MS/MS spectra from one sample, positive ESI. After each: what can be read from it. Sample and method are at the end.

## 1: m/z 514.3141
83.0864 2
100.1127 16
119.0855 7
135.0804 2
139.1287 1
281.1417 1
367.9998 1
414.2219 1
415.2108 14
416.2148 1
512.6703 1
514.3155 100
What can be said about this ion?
Fragments with one fitting formula: 119.0855 C9H11+, 100.1127 C6H14N+, 83.0864 C6H11+. Formula candidates: C30H44NO6+ (82% of fragment height). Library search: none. Retention 0.7 min.

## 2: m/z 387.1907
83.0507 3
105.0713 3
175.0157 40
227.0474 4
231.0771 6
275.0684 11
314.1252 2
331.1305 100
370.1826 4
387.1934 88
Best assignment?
Losses from the precursor: C4H8 to 331.1305. Formula candidates: C19H32O6P+ (73% of fragment height). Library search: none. Retention 0.8 min.

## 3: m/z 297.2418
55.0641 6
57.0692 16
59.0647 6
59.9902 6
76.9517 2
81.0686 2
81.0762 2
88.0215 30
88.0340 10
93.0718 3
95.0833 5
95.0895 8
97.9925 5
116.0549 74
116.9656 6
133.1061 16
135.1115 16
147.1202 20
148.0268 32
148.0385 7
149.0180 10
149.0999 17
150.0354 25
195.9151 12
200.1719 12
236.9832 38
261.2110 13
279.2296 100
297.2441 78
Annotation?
Tentative composition C18H33O3+. Much of the strong signal is not assigned to this ion. Retention 0.8 min.

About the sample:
Species: Homo sapiens
Time: about 3 weeks, before tenth ECT
Material: blood plasma
Method: QTOF positive mode
Clinical group: treatment-resistant depression
Treatment: electroconvulsive therapy
Study: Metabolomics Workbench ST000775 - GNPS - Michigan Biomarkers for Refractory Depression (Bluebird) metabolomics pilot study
